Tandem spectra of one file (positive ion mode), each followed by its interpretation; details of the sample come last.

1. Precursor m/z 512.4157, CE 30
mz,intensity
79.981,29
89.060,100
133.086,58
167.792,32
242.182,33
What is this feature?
Ion C26H58NO8+, likely [M+NH4]+ of C26H54O8; structure open. Likely class: Organooxygen compounds. The spectrum may be mixed. Eluted at 12.9 min.
Chance of each structure for C26H54O8 [M+NH4]+: Dodecylheptaglycol, CCCCCCCCCCCCOCCOCCOCCOCCOCCOCCOCCO 0.26 | CCCCCCOCCOCCOCCOCCOCCOCCOCCOCCCCCC 0.09 | CCCCCCCOCCOCCOCCOCCOCCOCCOCCOCCCCC 0.08 | none of these 0.57

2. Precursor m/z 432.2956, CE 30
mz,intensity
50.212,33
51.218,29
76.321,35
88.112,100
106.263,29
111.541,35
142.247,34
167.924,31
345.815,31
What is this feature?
Best ion formula, uncertain: C22H42NO7+. A better scan would help confirm this. Some main peaks are unassigned, so the spectrum may be mixed. The spectrum may be mixed. Eluted at 12.9 min.

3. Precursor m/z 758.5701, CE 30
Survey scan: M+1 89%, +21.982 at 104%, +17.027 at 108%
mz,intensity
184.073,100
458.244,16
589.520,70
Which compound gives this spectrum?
A weak lead: PC 34:2, C42H80NO8P, [M+H]+. A better scan would help confirm this. Eluted at 13.1 min.

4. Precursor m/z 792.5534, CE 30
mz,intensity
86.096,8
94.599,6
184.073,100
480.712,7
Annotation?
Ion C45H79NO8P+, likely [M+H]+ of C45H78NO8P; structure open. Likely class: Glycerophospholipids. The spectrum may be mixed. Eluted at 13.1 min.

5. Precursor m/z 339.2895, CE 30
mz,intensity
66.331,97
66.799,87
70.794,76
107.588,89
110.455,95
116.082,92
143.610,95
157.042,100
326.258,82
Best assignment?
Best ion formula, uncertain: C21H39O3+. May be an in-source fragment. Some main peaks are unassigned, so the spectrum may be mixed. Eluted at 13.1 min.

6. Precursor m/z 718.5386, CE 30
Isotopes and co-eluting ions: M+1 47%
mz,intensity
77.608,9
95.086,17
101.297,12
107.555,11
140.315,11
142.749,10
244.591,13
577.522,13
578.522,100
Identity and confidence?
Best ion formula, uncertain: C39H77NO8P+. A better scan would help confirm this. Eluted at 13.2 min.

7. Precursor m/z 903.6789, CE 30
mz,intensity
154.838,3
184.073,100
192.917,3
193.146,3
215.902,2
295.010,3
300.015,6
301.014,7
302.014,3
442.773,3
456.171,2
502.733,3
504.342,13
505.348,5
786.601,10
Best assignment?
Best ion formula, uncertain: C49H96N2O10P+. Eluted at 13.2 min.

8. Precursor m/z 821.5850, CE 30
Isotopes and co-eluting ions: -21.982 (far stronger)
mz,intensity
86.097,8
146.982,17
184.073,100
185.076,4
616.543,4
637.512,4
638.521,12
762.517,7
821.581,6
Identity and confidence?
Best ion formula, uncertain: C47H83NO8P+. Eluted at 13.3 min.

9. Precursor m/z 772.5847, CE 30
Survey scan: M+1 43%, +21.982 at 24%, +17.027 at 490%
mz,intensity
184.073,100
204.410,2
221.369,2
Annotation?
Ion C43H83NO8P+, likely [M+H]+ of C43H82NO8P; structure open. Likely class: Glycerophospholipids. A better scan would help confirm this. Eluted at 13.4 min.

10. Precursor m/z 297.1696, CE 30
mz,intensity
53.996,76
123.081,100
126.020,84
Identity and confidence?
Best ion formula, uncertain: C16H25O5+. This ion alone may not settle the call. The spectrum may be mixed. Eluted at 13.4 min.

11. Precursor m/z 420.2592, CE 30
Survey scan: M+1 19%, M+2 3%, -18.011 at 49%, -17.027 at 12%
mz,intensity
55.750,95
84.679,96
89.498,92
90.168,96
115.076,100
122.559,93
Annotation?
Best ion formula, uncertain: C20H38NO8+. This ion alone may not settle the call. Some main peaks are unassigned, so the spectrum may be mixed. Eluted at 13.4 min.

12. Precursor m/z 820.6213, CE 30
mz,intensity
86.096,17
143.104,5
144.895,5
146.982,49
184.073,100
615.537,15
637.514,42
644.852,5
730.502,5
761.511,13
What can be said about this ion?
Best ion formula, uncertain: C48H87NO7P+. This spectrum alone may not be enough to confirm it. The spectrum may be mixed. Eluted at 13.4 min.

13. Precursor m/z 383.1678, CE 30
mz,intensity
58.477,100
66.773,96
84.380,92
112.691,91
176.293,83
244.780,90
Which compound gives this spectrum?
Composition C17H28NaO8+; not identified further. This ion alone may not settle the call. The spectrum may be mixed. Eluted at 13.4 min.

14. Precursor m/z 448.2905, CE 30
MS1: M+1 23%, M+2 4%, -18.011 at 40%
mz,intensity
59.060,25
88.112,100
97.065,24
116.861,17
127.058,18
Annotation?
By mass alone: 97.065 C6H9O+, 88.112 C5H14N+, 59.060 C2H7N2+. Eluted at 13.5 min.

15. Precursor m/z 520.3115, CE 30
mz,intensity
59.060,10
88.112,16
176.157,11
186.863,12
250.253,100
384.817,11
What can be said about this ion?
By mass alone: 88.112 C5H14N+, 59.060 C2H7N2+. The spectrum may be mixed. Eluted at 13.5 min.

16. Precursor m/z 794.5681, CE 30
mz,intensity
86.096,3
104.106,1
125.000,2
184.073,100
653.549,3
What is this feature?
Best ion formula, uncertain: C43H82NNaO8P+. Likely class: Glycerophospholipids. This ion alone may not settle the call. The spectrum may be mixed. Eluted at 13.5 min.

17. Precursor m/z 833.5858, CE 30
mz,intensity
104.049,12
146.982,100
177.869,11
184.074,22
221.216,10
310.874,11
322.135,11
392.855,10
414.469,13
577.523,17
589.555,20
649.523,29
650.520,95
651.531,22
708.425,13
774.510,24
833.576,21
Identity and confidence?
Composition C46H84NNaO8P+; not identified further. The selected precursor is its M+1 isotope peak. The spectrum may be mixed. Eluted at 13.5 min.

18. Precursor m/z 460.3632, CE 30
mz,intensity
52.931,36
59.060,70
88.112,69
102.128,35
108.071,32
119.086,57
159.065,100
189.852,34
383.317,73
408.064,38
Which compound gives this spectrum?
Composition C25H50NO6+; not identified further. A better scan would help confirm this. The spectrum may be mixed. Eluted at 13.5 min.

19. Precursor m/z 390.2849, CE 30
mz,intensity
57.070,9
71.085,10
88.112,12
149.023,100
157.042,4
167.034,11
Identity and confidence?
Best ion formula, uncertain: C20H40NO6+. This ion alone may not settle the call. The spectrum may be mixed. Eluted at 13.6 min.

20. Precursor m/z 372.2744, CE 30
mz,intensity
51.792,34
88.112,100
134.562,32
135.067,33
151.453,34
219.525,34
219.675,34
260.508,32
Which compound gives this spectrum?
Best ion formula, uncertain: C20H38NO5+. A better scan would help confirm this. Some main peaks are unassigned, so the spectrum may be mixed. The spectrum may be mixed. Eluted at 13.6 min.

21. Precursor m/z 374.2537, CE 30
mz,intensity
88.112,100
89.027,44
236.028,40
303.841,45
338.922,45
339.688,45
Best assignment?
Best ion formula, uncertain: C19H36NO6+. A better scan would help confirm this. Some main peaks are unassigned, so the spectrum may be mixed. The spectrum may be mixed. Eluted at 13.6 min.

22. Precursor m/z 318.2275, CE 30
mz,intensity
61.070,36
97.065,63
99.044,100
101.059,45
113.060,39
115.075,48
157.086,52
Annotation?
Best ion formula, uncertain: C16H32NO5+. The spectrum may be mixed. Eluted at 13.6 min.

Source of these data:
Organism or sample type: Caenorhabditis elegans
MS platform: Thermo Orbitrap ID-X Tribrid
Material: whole worms (day 1 adults)
Method: positive mode lipidomics, C18
Time: day 1 adult
Genotype: wild type
Medium: NGM plates with OP50, 51 mM NaCl
Sample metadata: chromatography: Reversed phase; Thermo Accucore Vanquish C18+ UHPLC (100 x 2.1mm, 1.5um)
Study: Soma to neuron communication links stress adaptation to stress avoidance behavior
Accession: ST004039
